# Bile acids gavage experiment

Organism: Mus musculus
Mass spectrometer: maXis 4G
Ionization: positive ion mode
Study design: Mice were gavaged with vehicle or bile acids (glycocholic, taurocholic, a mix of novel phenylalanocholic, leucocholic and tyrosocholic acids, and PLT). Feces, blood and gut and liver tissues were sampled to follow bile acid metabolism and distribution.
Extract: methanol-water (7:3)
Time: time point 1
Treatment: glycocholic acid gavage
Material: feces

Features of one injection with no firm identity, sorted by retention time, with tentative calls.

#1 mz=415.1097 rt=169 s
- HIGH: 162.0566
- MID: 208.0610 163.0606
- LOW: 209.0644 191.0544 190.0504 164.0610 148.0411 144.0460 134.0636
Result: The ion is C20H19N2O8+. This ion alone may not settle the call. Much of the strong signal is not assigned to this ion.

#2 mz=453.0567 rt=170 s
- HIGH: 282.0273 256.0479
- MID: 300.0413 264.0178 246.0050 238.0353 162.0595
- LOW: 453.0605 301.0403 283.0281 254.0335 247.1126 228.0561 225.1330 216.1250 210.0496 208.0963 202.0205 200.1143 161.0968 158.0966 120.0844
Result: Candidate ion formulas, none certain: C18H17N2O10S+, score 0.30.

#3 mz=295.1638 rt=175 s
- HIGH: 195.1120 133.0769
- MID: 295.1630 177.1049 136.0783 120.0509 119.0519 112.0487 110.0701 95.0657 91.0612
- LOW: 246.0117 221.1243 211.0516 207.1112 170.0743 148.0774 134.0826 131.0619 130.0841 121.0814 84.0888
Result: Ion C15H23N2O4+, likely [M+H]+ of C15H22N2O4; structure open.
Peaks:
133.0769 C8H9N2+
195.1120 C10H15N2O2+
295.1630 C15H23N2O4+ (precursor)

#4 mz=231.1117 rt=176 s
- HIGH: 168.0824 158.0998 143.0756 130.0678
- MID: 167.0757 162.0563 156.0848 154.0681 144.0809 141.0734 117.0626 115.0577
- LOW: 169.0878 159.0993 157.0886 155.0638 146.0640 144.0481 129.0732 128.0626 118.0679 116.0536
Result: The ion is C13H15N2O2+. A better scan would help confirm this. Much of the strong signal is not assigned to this ion.

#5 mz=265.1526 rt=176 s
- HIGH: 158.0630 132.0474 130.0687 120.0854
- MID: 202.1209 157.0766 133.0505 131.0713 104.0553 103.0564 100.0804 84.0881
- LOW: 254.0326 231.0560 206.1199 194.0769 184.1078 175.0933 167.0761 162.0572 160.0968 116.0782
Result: Tentative composition C14H21N2O3+. Much of the strong signal is not assigned to this ion.

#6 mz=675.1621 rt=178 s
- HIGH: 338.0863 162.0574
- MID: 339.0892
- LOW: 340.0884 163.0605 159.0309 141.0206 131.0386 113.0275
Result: Tentative composition C30H31N2O16+.

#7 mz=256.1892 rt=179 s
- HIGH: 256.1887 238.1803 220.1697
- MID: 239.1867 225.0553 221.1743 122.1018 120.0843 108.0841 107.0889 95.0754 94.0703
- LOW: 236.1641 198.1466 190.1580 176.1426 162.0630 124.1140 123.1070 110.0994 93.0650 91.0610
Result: Candidate ion formulas, none certain: C14H26NO3+, score 0.86. The first would be C14H25NO3 as [M+H]+. Assuming C14H26NO3+: assigned ions: 238.1803 C14H24NO2+, 220.1697 C14H22NO+, 190.1580 C13H20N+, 176.1426 C12H18N+. Precursor loses H2O to 238.1803, 2 H2O to 220.1697.

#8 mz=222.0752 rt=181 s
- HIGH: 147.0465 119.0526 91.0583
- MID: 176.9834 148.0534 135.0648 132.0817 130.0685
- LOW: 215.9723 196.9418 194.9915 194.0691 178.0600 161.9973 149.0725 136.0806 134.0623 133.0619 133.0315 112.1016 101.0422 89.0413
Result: Tentative composition C11H12NO4+. Much of the strong signal is not assigned to this ion.

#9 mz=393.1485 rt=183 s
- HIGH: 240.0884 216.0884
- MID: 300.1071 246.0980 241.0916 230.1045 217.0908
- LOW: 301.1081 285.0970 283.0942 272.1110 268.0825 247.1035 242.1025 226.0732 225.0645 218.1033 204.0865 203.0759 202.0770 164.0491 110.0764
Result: [M+H]+ of C16H20N6O6; best candidate, uncertain: COC(=O)NC(C(=O)OC)C(O)Cc1c(C)nc2n(C)c3nc[nH]c3c(=O)n12.
Peaks:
230.1045 C11H12N5O+
300.1071 C11H16N4O6+•
Candidates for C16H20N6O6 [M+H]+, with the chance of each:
COC(=O)NC(C(=O)OC)C(O)Cc1c(C)nc2n(C)c3nc[nH]c3c(=O)n12 (0.63)
COC(=O)NC(CC(O)c1c(C)nc2n(C)c3nc[nH]c3c(=O)n12)C(=O)OC (in silico) (0.03)
none of these (0.34)

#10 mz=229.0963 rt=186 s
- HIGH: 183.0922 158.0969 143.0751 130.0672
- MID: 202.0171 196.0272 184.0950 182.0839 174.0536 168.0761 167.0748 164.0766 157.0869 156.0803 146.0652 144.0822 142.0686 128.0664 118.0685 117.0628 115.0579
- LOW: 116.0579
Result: The ion is C13H13N2O2+. A better scan would help confirm this. Much of the strong signal is not assigned to this ion.

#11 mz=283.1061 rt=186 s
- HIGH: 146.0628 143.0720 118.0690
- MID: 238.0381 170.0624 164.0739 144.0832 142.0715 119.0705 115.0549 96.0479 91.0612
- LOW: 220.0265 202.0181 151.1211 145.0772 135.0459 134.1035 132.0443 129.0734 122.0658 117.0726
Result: Ion C16H15N2O3+, likely [M+H]+ of C16H14N2O3; structure open. Much of the strong signal is not assigned to this ion.

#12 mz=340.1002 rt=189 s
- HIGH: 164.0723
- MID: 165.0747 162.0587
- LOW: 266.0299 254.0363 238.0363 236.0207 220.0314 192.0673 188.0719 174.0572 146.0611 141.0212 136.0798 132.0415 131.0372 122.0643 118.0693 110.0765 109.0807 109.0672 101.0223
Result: Tentative composition C15H18NO8+. A better scan would help confirm this. Much of the strong signal is not assigned to this ion.

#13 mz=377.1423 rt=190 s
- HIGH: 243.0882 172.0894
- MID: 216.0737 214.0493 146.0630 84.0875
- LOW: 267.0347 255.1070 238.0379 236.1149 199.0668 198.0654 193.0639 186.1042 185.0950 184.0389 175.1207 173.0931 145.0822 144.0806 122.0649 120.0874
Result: Likely Riboflavin, Cc1cc2nc3c(=O)[nH]c(=O)nc-3n(CC(O)C(O)C(O)CO)c2cc1C (C17H20N4O6, [M+H]+). Class: Pteridines and derivatives.
Peaks:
144.0806 C10H10N+
172.0894 C12H12O+•
184.0389 C11H6NO2+
198.0654 C11H8N3O+
214.0493 C12H8NO3+
216.0737 C8H12N2O5+•
267.0347 C9H7N4O6+
Candidates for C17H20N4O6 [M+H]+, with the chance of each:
Riboflavin, Cc1cc2nc3c(=O)[nH]c(=O)nc-3n(CC(O)C(O)C(O)CO)c2cc1C (0.78)
Cc1cc2nc(-c3nnco3)c(=O)n(CC(O)C(O)C(O)CO)c2cc1C (0.05)
Cc1cc2nc3[nH]c(=O)n(CC(O)C(O)C(O)CO)c(=O)c3nc2cc1C (0.04)
none of these (0.13)

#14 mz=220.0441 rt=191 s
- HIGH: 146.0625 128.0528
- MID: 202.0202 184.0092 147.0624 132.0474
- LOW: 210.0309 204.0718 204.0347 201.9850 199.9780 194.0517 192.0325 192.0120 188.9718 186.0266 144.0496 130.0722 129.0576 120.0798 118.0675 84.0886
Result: Candidate ion formulas, none certain: C8H14NO2S2+, score 0.29.

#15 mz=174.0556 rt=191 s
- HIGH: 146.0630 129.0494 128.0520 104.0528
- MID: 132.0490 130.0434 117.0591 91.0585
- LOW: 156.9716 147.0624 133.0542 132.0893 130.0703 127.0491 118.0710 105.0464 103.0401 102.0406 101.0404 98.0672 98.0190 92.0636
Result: Precursor loses CO to 146.0630, CH2O2 to 128.0520.

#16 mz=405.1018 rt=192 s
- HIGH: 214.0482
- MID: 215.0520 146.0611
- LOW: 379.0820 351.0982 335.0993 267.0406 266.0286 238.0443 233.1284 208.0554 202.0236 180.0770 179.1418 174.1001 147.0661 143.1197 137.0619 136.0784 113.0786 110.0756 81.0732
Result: Tentative composition C20H18N2NaO6+.
Peaks:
146.0611 C9H8NO+
214.0482 C10H9NNaO3+

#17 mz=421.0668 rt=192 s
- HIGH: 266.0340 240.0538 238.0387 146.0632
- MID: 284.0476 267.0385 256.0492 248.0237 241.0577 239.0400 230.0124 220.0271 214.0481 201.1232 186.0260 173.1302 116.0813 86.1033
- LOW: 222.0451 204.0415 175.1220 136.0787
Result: Candidate ion formulas, none certain: C18H17N2O8S+, score 0.21; C12H18N6O7PS+, score 0.21. Fragments with one fitting formula: 116.0813 C4H10N3O+.

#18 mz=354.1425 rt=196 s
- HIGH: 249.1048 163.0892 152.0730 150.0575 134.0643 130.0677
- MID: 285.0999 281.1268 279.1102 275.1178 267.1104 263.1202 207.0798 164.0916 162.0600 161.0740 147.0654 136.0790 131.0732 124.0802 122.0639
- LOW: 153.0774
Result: Tentative composition C19H20N3O4+. A better scan would help confirm this. Much of the strong signal is not assigned to this ion.

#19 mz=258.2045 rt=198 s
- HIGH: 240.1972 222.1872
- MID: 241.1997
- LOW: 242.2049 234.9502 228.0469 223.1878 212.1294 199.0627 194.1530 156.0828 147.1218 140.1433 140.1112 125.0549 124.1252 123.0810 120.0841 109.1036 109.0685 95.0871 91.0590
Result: Ion C14H28NO3+, likely [M+H]+ of C14H27NO3; structure open.
Peaks:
123.0810 C8H11O+
222.1872 C14H24NO+ (2 H2O lost)
240.1972 C14H26NO2+ (H2O lost)
Candidates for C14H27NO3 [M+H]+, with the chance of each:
CC1NC(CCCCCCCC(=O)O)CCC1O (0.12)
none of these (0.88)

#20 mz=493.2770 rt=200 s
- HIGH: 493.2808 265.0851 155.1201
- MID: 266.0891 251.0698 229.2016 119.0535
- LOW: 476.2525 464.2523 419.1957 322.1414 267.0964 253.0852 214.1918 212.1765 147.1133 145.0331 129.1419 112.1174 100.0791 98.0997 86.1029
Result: Tentatively O=C1C2c3cc(ccc3OC2c2ccc(O)cc2)C2CC(O)=NCCCN1CCCCNCCCN2 or a related isomer (C28H36N4O4, [M+H]+).
Peaks:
212.1765 C11H22N3O+
214.1918 C11H24N3O+
229.2016 C11H25N4O+
251.0698 C16H11O3+
253.0852 C16H13O3+
419.1957 C25H27N2O4+ (C3H10N2 lost)
464.2523 C27H34N3O4+ (CH3N lost)
476.2525 C28H34N3O4+ (NH3 lost)
493.2808 C28H37N4O4+ (precursor)
Candidates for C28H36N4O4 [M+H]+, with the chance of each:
O=C1C2c3cc(ccc3OC2c2ccc(O)cc2)C2CC(O)=NCCCN1CCCCNCCCN2 (0.35)
O=C1CC2NCCCNCCCCN(CCCN1)C(=O)C=Cc1ccc(O)c(c1)Oc1ccc2cc1 (0.12)
O=C1CC2NCCCNCCCCN(CCCN1)C(=O)C1c3c(cccc32)OC1c1ccc(O)cc1 (0.11)
O=C1CC2NCCCCNCCCN(CCCN1)C(=O)C1c3cc2ccc3OC1c1ccc(O)cc1 (0.06)
none of these (0.36)

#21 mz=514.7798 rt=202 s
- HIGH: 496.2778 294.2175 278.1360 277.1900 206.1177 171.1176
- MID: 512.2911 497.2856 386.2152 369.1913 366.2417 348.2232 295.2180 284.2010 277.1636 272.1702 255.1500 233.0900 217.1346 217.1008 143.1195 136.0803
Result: Fragments with one fitting formula: 171.1176 C13H15+.

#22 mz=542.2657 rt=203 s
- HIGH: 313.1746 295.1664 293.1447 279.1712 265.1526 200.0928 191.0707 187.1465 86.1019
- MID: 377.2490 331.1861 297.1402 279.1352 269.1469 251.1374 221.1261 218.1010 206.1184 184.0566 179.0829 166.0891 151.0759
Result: Ion C25H40N3O10+, likely [M+H]+ of C25H39N3O10; structure open.
Peaks:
151.0759 C9H11O2+
179.0829 C9H11N2O2+
184.0566 C3H10N3O6+
191.0707 C11H11O3+
200.0928 C9H14NO4+
206.1184 C12H16NO2+
218.1010 C9H16NO5+
279.1352 C14H19N2O4+
279.1712 C15H23N2O3+
295.1664 C15H23N2O4+
297.1402 C21H17N2+
313.1746 C15H25N2O5+
331.1861 C15H27N2O6+
377.2490 C24H31N3O+•
Candidates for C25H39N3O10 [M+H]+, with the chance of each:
CC(C)CC(NC(=O)C(NCC(=O)C(O)C(O)C(O)CO)C(C)O)C(=O)NC(Cc1ccccc1)C(=O)O (in silico) (0.11)
CCC(C)C(NC(=O)C(NCC(=O)C(O)C(O)C(O)CO)C(C)O)C(=O)NC(Cc1ccccc1)C(=O)O (in silico) (0.07)
none of these (0.82)
